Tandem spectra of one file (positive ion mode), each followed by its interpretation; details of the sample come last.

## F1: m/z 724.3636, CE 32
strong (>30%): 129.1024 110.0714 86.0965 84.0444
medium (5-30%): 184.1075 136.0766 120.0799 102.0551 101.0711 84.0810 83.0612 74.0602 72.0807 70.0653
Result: Small ions: 129.1024 C6H13N2O+, 110.0714 C5H8N3+, 102.0551 C4H8NO2+, 101.0711 C4H9N2O+, 86.0965 C5H12N+, 84.0810 C5H10N+, 84.0444 C4H6NO+, 74.0602 C3H8NO+, 72.0807 C4H10N+, 70.0653 C4H8N+. Often a marker: 110.0714 (histidine immonium), 86.0965 (leucine or isoleucine immonium), 84.0810 (lysine or pipecolate immonium); isomers are possible. The spectrum may be mixed. Elutes at 7.6 min.

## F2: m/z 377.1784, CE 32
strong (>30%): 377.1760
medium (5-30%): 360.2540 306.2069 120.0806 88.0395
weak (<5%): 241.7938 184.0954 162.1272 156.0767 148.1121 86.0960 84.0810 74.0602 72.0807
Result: Small ions: 162.1272 C11H16N+, 156.0767 C6H10N3O2+, 148.1121 C10H14N+, 120.0806 C8H10N+, 88.0395 C3H6NO2+, 86.0960 C5H12N+, 84.0810 C5H10N+, 74.0602 C3H8NO+, 72.0807 C4H10N+. Often a marker: 120.0806 (phenylalanine immonium); isomers are possible. The spectrum may be mixed. Elutes at 7.4 min.

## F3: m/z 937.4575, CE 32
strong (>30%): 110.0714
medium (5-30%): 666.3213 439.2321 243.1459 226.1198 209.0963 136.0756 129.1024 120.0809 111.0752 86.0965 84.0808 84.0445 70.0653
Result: Small ions: 136.0756 C8H10NO+, 129.1024 C6H13N2O+, 120.0809 C8H10N+, 110.0714 C5H8N3+, 86.0965 C5H12N+, 84.0808 C5H10N+, 84.0445 C4H6NO+, 70.0653 C4H8N+. Often a marker: 136.0756 (tyrosine immonium), 110.0714 (histidine immonium), 86.0965 (leucine or isoleucine immonium); isomers are possible. The spectrum may be mixed. Elutes at 7.6 min.

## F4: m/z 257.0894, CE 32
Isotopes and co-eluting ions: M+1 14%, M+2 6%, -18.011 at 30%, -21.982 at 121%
strong (>30%): 257.0895 [C12H14N2NaO3+ precursor] 138.0527 [C5H9NNaO2+]
medium (5-30%): 242.9292 224.9178 164.0309 [C6H7NNaO3+] 84.9596
weak (<5%): 243.0149 216.9129 214.9346 200.9180 196.9267 182.9072 180.8934 92.0471
Result: Best ion formula, uncertain: C12H14N2NaO3+. Estimated probability 0.51. Elutes at 7.5 min.

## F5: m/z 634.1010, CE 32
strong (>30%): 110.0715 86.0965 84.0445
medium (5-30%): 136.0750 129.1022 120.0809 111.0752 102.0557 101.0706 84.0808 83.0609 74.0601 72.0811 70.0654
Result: Small ions: 129.1022 C6H13N2O+, 120.0809 C8H10N+, 110.0715 C5H8N3+, 101.0706 C4H9N2O+, 86.0965 C5H12N+, 84.0808 C5H10N+, 84.0445 C4H6NO+, 83.0609 C4H7N2+, 74.0601 C3H8NO+, 72.0811 C4H10N+, 70.0654 C4H8N+. Often a marker: 120.0809 (phenylalanine immonium), 110.0715 (histidine immonium), 86.0965 (leucine or isoleucine immonium); isomers are possible. Elutes at 7.4 min.

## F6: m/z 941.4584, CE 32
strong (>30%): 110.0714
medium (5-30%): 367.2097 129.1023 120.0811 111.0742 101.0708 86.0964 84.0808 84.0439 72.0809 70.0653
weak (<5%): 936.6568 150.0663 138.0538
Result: Small ions: 129.1023 C6H13N2O+, 120.0811 C8H10N+, 110.0714 C5H8N3+, 101.0708 C4H9N2O+, 86.0964 C5H12N+, 84.0808 C5H10N+, 84.0439 C4H6NO+, 72.0809 C4H10N+, 70.0653 C4H8N+. Often a marker: 110.0714 (histidine immonium), 86.0964 (leucine or isoleucine immonium); isomers are possible. Elutes at 7.6 min.

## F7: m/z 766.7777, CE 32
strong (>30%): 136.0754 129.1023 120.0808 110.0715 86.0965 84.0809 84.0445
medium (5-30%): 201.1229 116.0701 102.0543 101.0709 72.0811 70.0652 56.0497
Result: Small ions: 136.0754 C8H10NO+, 129.1023 C6H13N2O+, 120.0808 C8H10N+, 116.0701 C5H10NO2+, 110.0715 C5H8N3+, 101.0709 C4H9N2O+, 86.0965 C5H12N+, 84.0809 C5H10N+, 84.0445 C4H6NO+, 72.0811 C4H10N+, 70.0652 C4H8N+, 56.0497 C3H6N+. Often a marker: 136.0754 (tyrosine immonium), 120.0808 (phenylalanine immonium), 110.0715 (histidine immonium); isomers are possible. The spectrum may be mixed. Elutes at 7.4 min.

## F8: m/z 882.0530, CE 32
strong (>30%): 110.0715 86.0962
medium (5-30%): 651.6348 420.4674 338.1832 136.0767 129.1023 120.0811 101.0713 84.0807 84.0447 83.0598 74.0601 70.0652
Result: Small ions: 129.1023 C6H13N2O+, 120.0811 C8H10N+, 110.0715 C5H8N3+, 101.0713 C4H9N2O+, 86.0962 C5H12N+, 84.0807 C5H10N+, 84.0447 C4H6NO+, 74.0601 C3H8NO+, 70.0652 C4H8N+. Often a marker: 110.0715 (histidine immonium), 86.0962 (leucine or isoleucine immonium), 84.0807 (lysine or pipecolate immonium); isomers are possible. The spectrum may be mixed. Elutes at 7.3 min.

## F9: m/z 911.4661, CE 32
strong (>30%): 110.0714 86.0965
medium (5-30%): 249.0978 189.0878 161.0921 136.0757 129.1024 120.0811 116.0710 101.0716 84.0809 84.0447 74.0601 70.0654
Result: Small ions: 161.0921 C6H13N2O3+, 136.0757 C8H10NO+, 129.1024 C6H13N2O+, 120.0811 C8H10N+, 116.0710 C5H10NO2+, 110.0714 C5H8N3+, 101.0716 C4H9N2O+, 86.0965 C5H12N+, 84.0809 C5H10N+, 84.0447 C4H6NO+, 74.0601 C3H8NO+, 70.0654 C4H8N+. Often a marker: 120.0811 (phenylalanine immonium), 110.0714 (histidine immonium), 86.0965 (leucine or isoleucine immonium); isomers are possible. The spectrum may be mixed. Elutes at 7.3 min.

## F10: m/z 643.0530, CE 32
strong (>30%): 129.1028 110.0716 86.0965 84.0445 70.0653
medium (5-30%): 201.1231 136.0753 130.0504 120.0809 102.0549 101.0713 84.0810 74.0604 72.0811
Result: Small ions: 130.0504 C5H8NO3+, 129.1028 C6H13N2O+, 120.0809 C8H10N+, 110.0716 C5H8N3+, 102.0549 C4H8NO2+, 101.0713 C4H9N2O+, 86.0965 C5H12N+, 84.0810 C5H10N+, 84.0445 C4H6NO+, 74.0604 C3H8NO+, 72.0811 C4H10N+, 70.0653 C4H8N+. Often a marker: 120.0809 (phenylalanine immonium), 110.0716 (histidine immonium), 86.0965 (leucine or isoleucine immonium); isomers are possible. The spectrum may be mixed. Elutes at 7.4 min.

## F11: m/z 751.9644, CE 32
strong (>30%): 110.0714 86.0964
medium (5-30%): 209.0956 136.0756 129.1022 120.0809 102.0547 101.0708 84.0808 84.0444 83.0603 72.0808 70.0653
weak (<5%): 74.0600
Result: Small ions: 136.0756 C8H10NO+, 129.1022 C6H13N2O+, 120.0809 C8H10N+, 110.0714 C5H8N3+, 102.0547 C4H8NO2+, 101.0708 C4H9N2O+, 86.0964 C5H12N+, 84.0808 C5H10N+, 84.0444 C4H6NO+, 83.0603 C4H7N2+, 72.0808 C4H10N+, 70.0653 C4H8N+. Often a marker: 136.0756 (tyrosine immonium), 120.0809 (phenylalanine immonium), 110.0714 (histidine immonium); isomers are possible. The spectrum may be mixed. Elutes at 7.6 min.

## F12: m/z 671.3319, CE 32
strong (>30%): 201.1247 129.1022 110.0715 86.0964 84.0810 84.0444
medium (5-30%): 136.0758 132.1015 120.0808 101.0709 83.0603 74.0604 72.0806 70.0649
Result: Small ions: 136.0758 C8H10NO+, 129.1022 C6H13N2O+, 120.0808 C8H10N+, 110.0715 C5H8N3+, 101.0709 C4H9N2O+, 86.0964 C5H12N+, 84.0810 C5H10N+, 84.0444 C4H6NO+, 83.0603 C4H7N2+, 74.0604 C3H8NO+, 72.0806 C4H10N+, 70.0649 C4H8N+. Often a marker: 136.0758 (tyrosine immonium), 120.0808 (phenylalanine immonium), 110.0715 (histidine immonium); isomers are possible. Elutes at 7.4 min.

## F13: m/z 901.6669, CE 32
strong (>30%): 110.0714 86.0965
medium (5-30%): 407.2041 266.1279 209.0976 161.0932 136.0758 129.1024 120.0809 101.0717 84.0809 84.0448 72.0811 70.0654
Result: Small ions: 136.0758 C8H10NO+, 129.1024 C6H13N2O+, 120.0809 C8H10N+, 110.0714 C5H8N3+, 86.0965 C5H12N+, 84.0809 C5H10N+, 84.0448 C4H6NO+, 72.0811 C4H10N+, 70.0654 C4H8N+. Often a marker: 120.0809 (phenylalanine immonium), 110.0714 (histidine immonium), 86.0965 (leucine or isoleucine immonium); isomers are possible. Elutes at 7.5 min.

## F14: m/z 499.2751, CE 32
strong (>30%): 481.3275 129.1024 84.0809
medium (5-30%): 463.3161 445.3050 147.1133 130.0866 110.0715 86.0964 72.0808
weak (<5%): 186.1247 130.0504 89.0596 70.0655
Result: Small ions: 147.1133 C6H15N2O2+, 130.0866 C6H12NO2+, 129.1024 C6H13N2O+, 110.0715 C5H8N3+, 86.0964 C5H12N+, 84.0809 C5H10N+, 72.0808 C4H10N+. Often a marker: 84.0809 (lysine or pipecolate immonium); isomers are possible. The spectrum may be mixed. Elutes at 7.7 min.

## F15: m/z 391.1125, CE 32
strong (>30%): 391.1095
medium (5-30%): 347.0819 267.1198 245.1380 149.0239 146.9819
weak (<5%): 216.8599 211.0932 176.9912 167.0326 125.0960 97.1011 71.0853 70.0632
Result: Small ions: 125.0960 C8H13O+, 97.1011 C7H13+, 71.0853 C5H11+. The spectrum may be mixed. Elutes at 7.5 min.

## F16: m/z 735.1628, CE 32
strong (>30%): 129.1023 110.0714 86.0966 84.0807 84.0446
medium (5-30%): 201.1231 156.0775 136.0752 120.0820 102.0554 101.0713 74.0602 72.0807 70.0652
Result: Small ions: 129.1023 C6H13N2O+, 110.0714 C5H8N3+, 102.0554 C4H8NO2+, 101.0713 C4H9N2O+, 86.0966 C5H12N+, 84.0807 C5H10N+, 84.0446 C4H6NO+, 74.0602 C3H8NO+, 72.0807 C4H10N+, 70.0652 C4H8N+. Often a marker: 110.0714 (histidine immonium), 86.0966 (leucine or isoleucine immonium), 84.0807 (lysine or pipecolate immonium); isomers are possible. The spectrum may be mixed. Elutes at 7.3 min.

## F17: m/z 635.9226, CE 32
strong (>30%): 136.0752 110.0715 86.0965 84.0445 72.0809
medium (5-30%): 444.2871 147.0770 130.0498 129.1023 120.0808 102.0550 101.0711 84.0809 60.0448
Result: Small ions: 147.0770 C5H11N2O3+, 130.0498 C5H8NO3+, 129.1023 C6H13N2O+, 120.0808 C8H10N+, 110.0715 C5H8N3+, 102.0550 C4H8NO2+, 101.0711 C4H9N2O+, 86.0965 C5H12N+, 84.0809 C5H10N+, 84.0445 C4H6NO+, 72.0809 C4H10N+, 60.0448 C2H6NO+. Often a marker: 120.0808 (phenylalanine immonium), 110.0715 (histidine immonium), 86.0965 (leucine or isoleucine immonium); isomers are possible. The spectrum may be mixed. Elutes at 7.4 min.

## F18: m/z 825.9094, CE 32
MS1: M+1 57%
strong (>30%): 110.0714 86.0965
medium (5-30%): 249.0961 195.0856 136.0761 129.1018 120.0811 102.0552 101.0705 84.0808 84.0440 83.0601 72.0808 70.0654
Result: Small ions: 136.0761 C8H10NO+, 120.0811 C8H10N+, 110.0714 C5H8N3+, 102.0552 C4H8NO2+, 101.0705 C4H9N2O+, 86.0965 C5H12N+, 84.0808 C5H10N+, 84.0440 C4H6NO+, 83.0601 C4H7N2+, 72.0808 C4H10N+, 70.0654 C4H8N+. Often a marker: 120.0811 (phenylalanine immonium), 110.0714 (histidine immonium), 86.0965 (leucine or isoleucine immonium); isomers are possible. Elutes at 7.7 min.

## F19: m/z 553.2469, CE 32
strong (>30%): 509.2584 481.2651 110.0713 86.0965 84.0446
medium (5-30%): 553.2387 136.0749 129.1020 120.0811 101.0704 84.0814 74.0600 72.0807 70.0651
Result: Losses from the precursor: CO2 to 509.2584. Small ions: 129.1020 C6H13N2O+, 120.0811 C8H10N+, 110.0713 C5H8N3+, 86.0965 C5H12N+, 84.0814 C5H10N+, 84.0446 C4H6NO+, 74.0600 C3H8NO+, 72.0807 C4H10N+, 70.0651 C4H8N+. Often a marker: 120.0811 (phenylalanine immonium), 110.0713 (histidine immonium), 86.0965 (leucine or isoleucine immonium); isomers are possible. The spectrum may be mixed. Elutes at 7.3 min.

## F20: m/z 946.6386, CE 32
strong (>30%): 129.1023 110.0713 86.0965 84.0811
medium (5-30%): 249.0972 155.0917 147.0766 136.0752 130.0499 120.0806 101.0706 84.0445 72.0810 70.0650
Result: Small ions: 147.0766 C5H11N2O3+, 130.0499 C5H8NO3+, 129.1023 C6H13N2O+, 120.0806 C8H10N+, 110.0713 C5H8N3+, 101.0706 C4H9N2O+, 86.0965 C5H12N+, 84.0811 C5H10N+, 84.0445 C4H6NO+, 72.0810 C4H10N+, 70.0650 C4H8N+. Often a marker: 120.0806 (phenylalanine immonium), 110.0713 (histidine immonium), 86.0965 (leucine or isoleucine immonium); isomers are possible. The spectrum may be mixed. Elutes at 7.4 min.

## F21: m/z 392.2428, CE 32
strong (>30%): 392.2411 [C22H34NO5+ precursor] 170.1172 [C9H16NO2+]
medium (5-30%): 380.8667 150.0259 149.0234 [C8H5O3+] 148.8579 120.0809 [C8H10N+] 116.0709 [C5H10NO2+]
Result: Best ion formula, uncertain: C22H34NO5+. Estimated probability 0.68. The spectrum may be mixed. Elutes at 7.7 min.
Candidates, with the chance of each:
0.20 CC(=O)NC1CC(C)C(CC=C(C)C=CC2OC(C)(O)CC3(CO3)C2O)OC1C as [M+H-H2O]+
0.05 COC(C(C)C(=O)OCCc1ccccc1)C1CCCN1C(=O)OC(C)(C)C as [M+H]+
0.75 something else

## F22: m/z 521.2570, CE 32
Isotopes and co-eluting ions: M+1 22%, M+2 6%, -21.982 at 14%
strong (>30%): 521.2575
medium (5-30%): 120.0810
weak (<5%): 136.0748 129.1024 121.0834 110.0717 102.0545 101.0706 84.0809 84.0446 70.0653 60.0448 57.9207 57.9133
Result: Small ions: 129.1024 C6H13N2O+, 120.0810 C8H10N+, 110.0717 C5H8N3+, 102.0545 C4H8NO2+, 101.0706 C4H9N2O+, 84.0809 C5H10N+, 84.0446 C4H6NO+, 70.0653 C4H8N+, 60.0448 C2H6NO+. Often a marker: 120.0810 (phenylalanine immonium), 110.0717 (histidine immonium), 84.0809 (lysine or pipecolate immonium); isomers are possible. Elutes at 7.6 min.

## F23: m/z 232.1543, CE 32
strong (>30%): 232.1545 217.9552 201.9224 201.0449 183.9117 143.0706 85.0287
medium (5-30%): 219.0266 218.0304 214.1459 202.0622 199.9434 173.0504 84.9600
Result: Best ion formula, uncertain: C11H22NO4+. Some main peaks are unassigned, so the spectrum may be mixed. The spectrum may be mixed. Elutes at 7.4 min.

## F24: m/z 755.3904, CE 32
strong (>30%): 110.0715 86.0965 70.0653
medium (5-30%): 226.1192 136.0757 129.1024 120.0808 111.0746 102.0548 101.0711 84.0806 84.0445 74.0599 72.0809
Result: Small ions: 136.0757 C8H10NO+, 129.1024 C6H13N2O+, 120.0808 C8H10N+, 110.0715 C5H8N3+, 102.0548 C4H8NO2+, 101.0711 C4H9N2O+, 86.0965 C5H12N+, 84.0806 C5H10N+, 84.0445 C4H6NO+, 74.0599 C3H8NO+, 72.0809 C4H10N+, 70.0653 C4H8N+. Often a marker: 136.0757 (tyrosine immonium), 110.0715 (histidine immonium), 86.0965 (leucine or isoleucine immonium); isomers are possible. Candidate ion formulas, none certain: C36H59N4O11S+ (91% of fragment height). The spectrum may be mixed. Elutes at 7.6 min.

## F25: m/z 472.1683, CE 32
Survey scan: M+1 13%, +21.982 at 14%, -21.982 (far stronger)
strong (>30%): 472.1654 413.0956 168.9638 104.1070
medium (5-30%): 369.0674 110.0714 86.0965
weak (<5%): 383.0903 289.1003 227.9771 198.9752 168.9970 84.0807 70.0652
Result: Losses from the precursor: C3H9N to 413.0956. Small ions: 110.0714 C5H8N3+, 104.1070 C5H14NO+, 86.0965 C5H12N+. Often a marker: 104.1070 (choline), 86.0965 (leucine or isoleucine immonium); isomers are possible. Elutes at 7.5 min.

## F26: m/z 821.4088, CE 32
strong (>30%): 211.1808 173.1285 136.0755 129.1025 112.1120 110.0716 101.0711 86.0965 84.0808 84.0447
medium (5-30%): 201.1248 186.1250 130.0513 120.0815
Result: Small ions: 173.1285 C8H17N2O2+, 136.0755 C8H10NO+, 129.1025 C6H13N2O+, 112.1120 C7H14N+, 110.0716 C5H8N3+, 101.0711 C4H9N2O+, 86.0965 C5H12N+, 84.0808 C5H10N+, 84.0447 C4H6NO+. Often a marker: 136.0755 (tyrosine immonium), 110.0716 (histidine immonium), 86.0965 (leucine or isoleucine immonium); isomers are possible. The spectrum may be mixed. Elutes at 7.4 min.

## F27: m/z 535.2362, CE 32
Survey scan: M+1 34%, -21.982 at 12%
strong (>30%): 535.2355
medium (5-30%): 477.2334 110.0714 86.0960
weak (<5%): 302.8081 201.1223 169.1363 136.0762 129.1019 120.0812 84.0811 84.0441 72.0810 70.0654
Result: Small ions: 136.0762 C8H10NO+, 129.1019 C6H13N2O+, 120.0812 C8H10N+, 110.0714 C5H8N3+, 86.0960 C5H12N+, 84.0811 C5H10N+, 84.0441 C4H6NO+, 72.0810 C4H10N+, 70.0654 C4H8N+. Often a marker: 110.0714 (histidine immonium), 86.0960 (leucine or isoleucine immonium), 84.0811 (lysine or pipecolate immonium); isomers are possible. Elutes at 7.6 min.

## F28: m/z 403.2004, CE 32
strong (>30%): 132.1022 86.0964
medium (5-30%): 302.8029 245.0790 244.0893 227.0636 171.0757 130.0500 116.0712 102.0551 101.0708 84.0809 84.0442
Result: Small ions: 132.1022 C6H14NO2+, 130.0500 C5H8NO3+, 116.0712 C5H10NO2+, 102.0551 C4H8NO2+, 101.0708 C4H9N2O+, 86.0964 C5H12N+, 84.0809 C5H10N+, 84.0442 C4H6NO+. Often a marker: 86.0964 (leucine or isoleucine immonium), 84.0442 (glutamate or glutamine fragment); isomers are possible. Candidate ion formulas, none certain: C25H27N2O3+ (81% of fragment height). The spectrum may be mixed. Elutes at 7.6 min.

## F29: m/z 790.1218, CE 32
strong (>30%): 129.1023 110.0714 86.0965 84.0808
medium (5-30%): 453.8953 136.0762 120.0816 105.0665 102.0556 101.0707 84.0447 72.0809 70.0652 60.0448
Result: Small ions: 136.0762 C8H10NO+, 129.1023 C6H13N2O+, 110.0714 C5H8N3+, 105.0665 C3H9N2O2+, 102.0556 C4H8NO2+, 101.0707 C4H9N2O+, 86.0965 C5H12N+, 84.0808 C5H10N+, 84.0447 C4H6NO+, 72.0809 C4H10N+, 70.0652 C4H8N+, 60.0448 C2H6NO+. Often a marker: 136.0762 (tyrosine immonium), 110.0714 (histidine immonium), 86.0965 (leucine or isoleucine immonium); isomers are possible. The spectrum may be mixed. Elutes at 7.6 min.

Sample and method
Acquired on: Thermo Q Exactive HF-X Orbitrap
Study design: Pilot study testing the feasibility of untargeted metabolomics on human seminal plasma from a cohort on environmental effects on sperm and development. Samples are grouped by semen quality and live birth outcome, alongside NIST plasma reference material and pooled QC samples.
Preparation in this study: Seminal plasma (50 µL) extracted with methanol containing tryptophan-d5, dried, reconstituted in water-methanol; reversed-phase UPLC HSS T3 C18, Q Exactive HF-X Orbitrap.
Run type: pooled QC
Run details: chromatography: Reversed phase; Acquity UPLC HSS T3 C18 (100 x 2.1mm, 1.8um); material: Seminal plasma
Title: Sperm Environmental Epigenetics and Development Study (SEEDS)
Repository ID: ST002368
